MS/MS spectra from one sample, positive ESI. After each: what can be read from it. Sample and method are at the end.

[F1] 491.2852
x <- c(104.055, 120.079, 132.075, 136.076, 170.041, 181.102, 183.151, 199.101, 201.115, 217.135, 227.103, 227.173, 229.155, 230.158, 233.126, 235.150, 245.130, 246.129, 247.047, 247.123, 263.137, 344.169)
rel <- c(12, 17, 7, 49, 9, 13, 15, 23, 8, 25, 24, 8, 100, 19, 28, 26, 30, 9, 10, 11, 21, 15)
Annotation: [M+H]+ of C25H38N4O6; a weak lead is tyrosyl-l-valyl-l-prolyl-l-leucine, CC(C)CC(NC(=O)C1CCCN1C(=O)C(NC(=O)C(N)Cc1ccc(O)cc1)C(C)C)C(=O)O or something close to it. This scan alone may not settle the call. (p = 0.51). RT 2.5 min.
Chance of each structure for C25H38N4O6 [M+H]+: tyrosyl-l-valyl-l-prolyl-l-leucine, CC(C)CC(NC(=O)C1CCCN1C(=O)C(NC(=O)C(N)Cc1ccc(O)cc1)C(C)C)C(=O)O: 37% | CCC(C)C(NC(=O)C1CCCN1C(=O)C(NC(=O)C(N)Cc1ccc(O)cc1)C(C)C)C(=O)O (in silico): 7% | something else: 56%
Fragment ions: m/z 120.079 C8H10N+ | m/z 136.076 C8H10NO+ | m/z 181.102 C14H13+ | m/z 183.151 C10H19N2O+ | m/z 217.135 C13H17N2O+ | m/z 227.103 C10H15N2O4+ | m/z 229.155 C11H21N2O3+ | m/z 235.150 C18H19+ | m/z 246.129 C18H16N+ | m/z 247.047 C10H7N4O4+ | m/z 247.123 C17H15N2+

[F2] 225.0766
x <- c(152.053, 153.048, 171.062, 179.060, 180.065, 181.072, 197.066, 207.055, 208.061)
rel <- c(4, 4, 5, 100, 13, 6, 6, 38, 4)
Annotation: Tentative composition C12H9N4O+. RT 2.9 min.

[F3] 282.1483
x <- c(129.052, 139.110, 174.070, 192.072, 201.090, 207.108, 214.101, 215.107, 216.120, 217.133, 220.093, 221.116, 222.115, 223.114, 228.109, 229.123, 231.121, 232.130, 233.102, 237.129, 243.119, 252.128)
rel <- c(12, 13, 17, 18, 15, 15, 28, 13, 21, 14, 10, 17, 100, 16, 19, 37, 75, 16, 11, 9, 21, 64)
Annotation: Composition C16H21NNaO2+; not identified further. This ion alone may not settle the call. Much of the strong signal is not assigned to this ion. RT 6.0 min.

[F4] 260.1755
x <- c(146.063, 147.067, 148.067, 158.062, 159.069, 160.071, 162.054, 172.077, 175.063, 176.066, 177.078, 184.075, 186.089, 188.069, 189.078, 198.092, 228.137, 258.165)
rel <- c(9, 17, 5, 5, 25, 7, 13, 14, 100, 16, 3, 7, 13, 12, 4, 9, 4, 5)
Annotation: Reads as calcium adduct ion (CaC15H26N+). (p = 0.82). RT 3.6 min.

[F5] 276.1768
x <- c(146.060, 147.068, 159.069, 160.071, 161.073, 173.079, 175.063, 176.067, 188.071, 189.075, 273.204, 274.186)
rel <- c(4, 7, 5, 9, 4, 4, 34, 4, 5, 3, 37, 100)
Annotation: Reads as calcium adduct ion (CaC16H28O+). (p = 0.73). RT 4.5 min.

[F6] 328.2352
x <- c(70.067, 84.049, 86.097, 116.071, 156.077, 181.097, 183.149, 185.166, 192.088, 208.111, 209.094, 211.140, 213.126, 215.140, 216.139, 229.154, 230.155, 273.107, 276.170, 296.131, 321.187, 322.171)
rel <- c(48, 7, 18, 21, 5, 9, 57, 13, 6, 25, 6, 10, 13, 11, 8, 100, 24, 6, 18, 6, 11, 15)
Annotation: Tentative composition C14H34NO7+. The call may need more than this one scan. RT 2.1 min.

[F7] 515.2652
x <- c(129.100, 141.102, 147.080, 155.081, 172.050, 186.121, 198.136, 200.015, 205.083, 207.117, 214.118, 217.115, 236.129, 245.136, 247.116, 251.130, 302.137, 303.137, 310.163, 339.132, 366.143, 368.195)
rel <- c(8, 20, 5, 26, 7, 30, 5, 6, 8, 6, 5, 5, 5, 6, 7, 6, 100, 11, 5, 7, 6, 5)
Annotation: Tentative composition C27H39N4O4S+. This scan alone may not settle the call. (p = 0.68). RT 1.7 min.
Chance of each structure for C27H38N4O4S [M+H]+: Cc1ncsc1-c1ccc(CNC(=O)C2CCCN2C(=O)C(NC(=O)OC(C)(C)C)C(C)(C)C)cc1: 24% | something else: 76%
Fragment ions: m/z 141.102 C7H13N2O+ | m/z 147.080 C10H11O+ | m/z 155.081 C7H11N2O2+ | m/z 172.050 C9H6N3O+ | m/z 214.118 C9H16N3O3+ | m/z 245.136 C16H21S+ | m/z 302.137 C17H20NO4+ | m/z 310.163 C20H24NS+ | m/z 339.132 C19H19N2O4+ loss of C8H20N2S | m/z 366.143 C20H20N3O4+ loss of C7H19NS | m/z 368.195 C21H26N3O3+ loss of C6H13NOS

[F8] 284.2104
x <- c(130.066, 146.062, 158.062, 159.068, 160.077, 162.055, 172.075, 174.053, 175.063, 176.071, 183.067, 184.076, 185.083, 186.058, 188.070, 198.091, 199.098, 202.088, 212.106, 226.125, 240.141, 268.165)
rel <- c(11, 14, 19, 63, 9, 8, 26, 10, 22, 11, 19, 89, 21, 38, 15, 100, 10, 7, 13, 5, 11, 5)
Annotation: Reads as calcium adduct ion (CaC14H32N2O+). (p = 0.91). RT 4.4 min.

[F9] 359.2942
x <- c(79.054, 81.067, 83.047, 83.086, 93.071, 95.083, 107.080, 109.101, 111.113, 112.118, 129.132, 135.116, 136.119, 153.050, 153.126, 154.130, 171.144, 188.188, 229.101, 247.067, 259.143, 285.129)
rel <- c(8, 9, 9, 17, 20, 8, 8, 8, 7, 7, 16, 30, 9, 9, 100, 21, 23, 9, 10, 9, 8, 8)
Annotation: Tentative composition C24H39O2+. (p = 0.66). RT 4.9 min.
Fragment ions: m/z 79.054 C6H7+ | m/z 83.047 C5H7O+ | m/z 83.086 C6H11+ | m/z 93.071 C7H9+ | m/z 109.101 C8H13+ | m/z 135.116 C10H15+ | m/z 153.126 C10H17O+

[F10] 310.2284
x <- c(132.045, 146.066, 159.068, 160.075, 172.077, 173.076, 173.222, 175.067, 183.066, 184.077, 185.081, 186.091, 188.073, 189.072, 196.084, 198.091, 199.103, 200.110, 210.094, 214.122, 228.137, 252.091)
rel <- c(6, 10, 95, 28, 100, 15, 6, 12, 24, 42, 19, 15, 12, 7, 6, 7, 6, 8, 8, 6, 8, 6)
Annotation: Reads as calcium adduct ion (CaC16H34N2O+). (p = 0.59). RT 5.0 min.

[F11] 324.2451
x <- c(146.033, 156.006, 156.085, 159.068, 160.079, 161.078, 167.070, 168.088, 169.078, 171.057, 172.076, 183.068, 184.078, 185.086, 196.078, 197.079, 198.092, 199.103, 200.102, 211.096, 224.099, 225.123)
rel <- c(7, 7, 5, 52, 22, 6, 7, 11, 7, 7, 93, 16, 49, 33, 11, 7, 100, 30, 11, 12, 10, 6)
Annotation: Reads as calcium adduct ion (CaC17H36N2O+). (p = 0.70). RT 5.1 min.

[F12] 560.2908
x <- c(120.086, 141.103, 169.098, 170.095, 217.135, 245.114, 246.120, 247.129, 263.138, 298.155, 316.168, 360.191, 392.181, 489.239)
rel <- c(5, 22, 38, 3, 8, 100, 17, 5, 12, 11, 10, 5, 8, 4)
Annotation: Ion C24H42N5O10+, likely [M+H]+ of C24H41N5O10; structure open. Class: Polypeptides. This scan alone may not settle the call. (p = 0.86). RT 2.3 min.
Chance of each structure for C24H41N5O10 [M+H]+: CCC(C)C(NC(=O)C(CCC(=O)O)NC(=O)C(N)C(C)O)C(=O)N1CCCC1C(=O)NC(C(=O)O)C(C)O (in silico): 10% | CC(C)CC(NC(=O)C(CCC(=O)O)NC(=O)C(N)C(C)O)C(=O)N1CCCC1C(=O)NC(C(=O)O)C(C)O (in silico): 6% | something else: 84%
Fragment ions: m/z 141.103 C7H13N2O+ | m/z 169.098 C8H13N2O2+ | m/z 217.135 C13H17N2O+ | m/z 245.114 C10H17N2O5+ | m/z 246.120 C8H16N5O4+ | m/z 247.129 C10H19N2O5+ | m/z 298.155 C17H20N3O2+ | m/z 360.191 C14H26N5O6+

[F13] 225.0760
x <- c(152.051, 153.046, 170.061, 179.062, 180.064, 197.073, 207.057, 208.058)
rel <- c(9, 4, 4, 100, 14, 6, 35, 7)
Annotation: Tentative composition C12H9N4O+. Much of the strong signal is not assigned to this ion. RT 3.4 min.

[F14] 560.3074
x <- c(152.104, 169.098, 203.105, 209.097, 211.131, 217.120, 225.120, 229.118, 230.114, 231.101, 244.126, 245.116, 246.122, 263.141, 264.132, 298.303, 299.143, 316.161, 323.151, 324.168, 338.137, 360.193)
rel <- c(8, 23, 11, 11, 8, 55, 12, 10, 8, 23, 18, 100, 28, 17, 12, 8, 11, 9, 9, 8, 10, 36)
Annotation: Tentative composition C23H42N7O9+. This ion alone may not settle the call. (p = 0.58). RT 2.2 min.
Fragment ions: m/z 152.104 C4H14N3O3+ | m/z 169.098 C8H13N2O2+ | m/z 225.120 C6H17N4O5+ | m/z 244.126 C5H18N5O6+

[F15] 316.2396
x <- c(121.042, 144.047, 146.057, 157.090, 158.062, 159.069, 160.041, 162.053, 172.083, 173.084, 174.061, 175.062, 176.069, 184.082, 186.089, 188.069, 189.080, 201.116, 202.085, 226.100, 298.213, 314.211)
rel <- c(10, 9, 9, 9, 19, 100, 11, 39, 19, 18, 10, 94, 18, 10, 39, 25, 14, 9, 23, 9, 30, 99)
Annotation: Reads as calcium adduct ion (CaC15H36N2O2+). This scan alone may not settle the call. (p = 0.63). RT 5.2 min.

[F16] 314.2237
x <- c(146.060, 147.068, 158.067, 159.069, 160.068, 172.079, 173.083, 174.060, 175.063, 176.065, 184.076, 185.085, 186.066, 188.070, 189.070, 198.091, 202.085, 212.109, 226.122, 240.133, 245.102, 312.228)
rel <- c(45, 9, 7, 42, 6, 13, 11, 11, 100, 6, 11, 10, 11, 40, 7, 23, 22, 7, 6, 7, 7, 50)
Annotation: Reads as magnesium adduct ion (MgC16H31N2ONa+). (p = 0.61). RT 5.0 min.

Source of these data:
Species: Pseudomonas aeruginosa
Instrument: microTOF LC
Strain: PA14
Extract: ethyl acetate/methanol
Genotype: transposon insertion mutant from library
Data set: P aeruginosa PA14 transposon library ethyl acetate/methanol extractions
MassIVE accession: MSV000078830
